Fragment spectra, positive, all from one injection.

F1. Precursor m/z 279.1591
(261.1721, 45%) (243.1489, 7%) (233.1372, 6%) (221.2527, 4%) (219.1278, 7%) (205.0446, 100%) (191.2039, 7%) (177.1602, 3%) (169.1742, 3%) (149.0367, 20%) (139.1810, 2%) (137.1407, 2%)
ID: Composition C16H23O4+; not identified further. This scan alone may not settle the call. Much of the strong signal is not assigned to this ion. Elutes at 1.3 min.

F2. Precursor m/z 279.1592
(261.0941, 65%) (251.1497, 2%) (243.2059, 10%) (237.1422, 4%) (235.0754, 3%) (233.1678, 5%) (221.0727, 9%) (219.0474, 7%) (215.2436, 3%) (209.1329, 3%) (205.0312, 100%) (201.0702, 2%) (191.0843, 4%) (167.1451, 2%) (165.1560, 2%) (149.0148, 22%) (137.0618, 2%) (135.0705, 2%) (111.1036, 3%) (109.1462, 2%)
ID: Composition C16H23O4+; not identified further. This scan alone may not settle the call. Much of the strong signal is not assigned to this ion. Elutes at 0.7 min.

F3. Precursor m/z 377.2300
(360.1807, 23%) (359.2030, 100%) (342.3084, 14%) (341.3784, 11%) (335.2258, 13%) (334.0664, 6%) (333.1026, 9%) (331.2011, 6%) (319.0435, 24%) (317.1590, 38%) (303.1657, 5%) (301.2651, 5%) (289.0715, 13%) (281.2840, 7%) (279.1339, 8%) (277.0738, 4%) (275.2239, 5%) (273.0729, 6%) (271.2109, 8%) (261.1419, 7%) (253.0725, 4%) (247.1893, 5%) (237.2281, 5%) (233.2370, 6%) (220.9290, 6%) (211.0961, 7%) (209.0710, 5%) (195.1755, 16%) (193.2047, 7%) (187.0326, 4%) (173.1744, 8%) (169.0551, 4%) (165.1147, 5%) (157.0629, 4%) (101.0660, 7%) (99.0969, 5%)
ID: Tentative composition C20H34NaO5+. This scan alone may not settle the call. Much of the strong signal is not assigned to this ion. Elutes at 0.4 min.

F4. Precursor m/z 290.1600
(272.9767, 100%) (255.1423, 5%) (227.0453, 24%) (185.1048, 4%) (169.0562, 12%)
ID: Composition C13H24NO6+; not identified further. This scan alone may not settle the call. Much of the strong signal is not assigned to this ion. Elutes at 0.8 min.

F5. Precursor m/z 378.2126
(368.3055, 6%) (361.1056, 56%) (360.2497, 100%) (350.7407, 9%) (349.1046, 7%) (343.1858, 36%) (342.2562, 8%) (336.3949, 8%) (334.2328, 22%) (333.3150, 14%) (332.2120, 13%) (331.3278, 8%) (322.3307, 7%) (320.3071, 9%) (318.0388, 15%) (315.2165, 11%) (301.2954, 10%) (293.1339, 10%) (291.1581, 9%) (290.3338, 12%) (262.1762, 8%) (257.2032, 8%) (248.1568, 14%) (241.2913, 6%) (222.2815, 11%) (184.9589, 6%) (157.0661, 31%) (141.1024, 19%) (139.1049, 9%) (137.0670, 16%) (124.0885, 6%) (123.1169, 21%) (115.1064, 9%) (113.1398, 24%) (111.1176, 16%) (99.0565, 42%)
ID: Low-mass fragments fit 141.1024 C7H13N2O+, 123.1169 C9H15+. Elutes at 0.3 min.

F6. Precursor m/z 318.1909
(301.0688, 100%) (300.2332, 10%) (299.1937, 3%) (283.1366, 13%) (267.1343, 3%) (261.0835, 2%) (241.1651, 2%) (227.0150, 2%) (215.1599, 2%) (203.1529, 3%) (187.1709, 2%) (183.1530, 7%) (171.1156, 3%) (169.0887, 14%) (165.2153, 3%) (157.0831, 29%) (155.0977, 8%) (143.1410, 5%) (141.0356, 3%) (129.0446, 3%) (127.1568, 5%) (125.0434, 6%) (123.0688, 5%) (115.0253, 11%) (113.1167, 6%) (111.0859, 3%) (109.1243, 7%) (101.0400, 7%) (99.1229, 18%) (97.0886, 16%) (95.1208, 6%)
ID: Composition C15H28NO6+; not identified further. This scan alone may not settle the call. Much of the strong signal is not assigned to this ion. Elutes at 0.4 min.

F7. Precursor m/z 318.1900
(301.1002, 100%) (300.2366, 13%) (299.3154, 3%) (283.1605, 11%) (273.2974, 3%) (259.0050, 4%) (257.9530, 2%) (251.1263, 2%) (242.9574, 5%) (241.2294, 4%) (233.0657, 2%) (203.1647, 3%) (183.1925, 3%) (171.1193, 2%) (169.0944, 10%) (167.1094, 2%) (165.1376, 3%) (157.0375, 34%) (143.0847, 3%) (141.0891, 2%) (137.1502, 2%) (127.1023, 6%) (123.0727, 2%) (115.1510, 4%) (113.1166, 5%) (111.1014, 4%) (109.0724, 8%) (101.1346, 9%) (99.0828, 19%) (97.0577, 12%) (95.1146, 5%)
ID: Composition C15H28NO6+; not identified further. This scan alone may not settle the call. Much of the strong signal is not assigned to this ion. Elutes at 1.0 min.

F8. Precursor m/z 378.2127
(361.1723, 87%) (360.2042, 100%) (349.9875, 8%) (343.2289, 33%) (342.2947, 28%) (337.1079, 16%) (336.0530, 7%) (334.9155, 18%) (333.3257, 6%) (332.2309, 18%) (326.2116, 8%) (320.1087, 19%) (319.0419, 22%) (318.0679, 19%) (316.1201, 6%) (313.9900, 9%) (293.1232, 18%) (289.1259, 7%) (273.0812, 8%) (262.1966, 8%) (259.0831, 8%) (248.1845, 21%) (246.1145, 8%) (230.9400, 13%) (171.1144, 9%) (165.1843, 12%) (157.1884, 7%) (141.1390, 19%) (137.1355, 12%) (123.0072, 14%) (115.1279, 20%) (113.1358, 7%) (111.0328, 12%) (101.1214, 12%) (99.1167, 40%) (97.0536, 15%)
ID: Composition C17H32NO8+; not identified further. This scan alone may not settle the call. Elutes at 0.8 min.

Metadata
Acquired on: LTQ Velos ETD
Preparation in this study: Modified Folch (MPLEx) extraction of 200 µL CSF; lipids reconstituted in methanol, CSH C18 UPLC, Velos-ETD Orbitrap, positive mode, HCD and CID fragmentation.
Method: lipidomics LC-MS/MS positive mode
Run type: pooled QC
Study: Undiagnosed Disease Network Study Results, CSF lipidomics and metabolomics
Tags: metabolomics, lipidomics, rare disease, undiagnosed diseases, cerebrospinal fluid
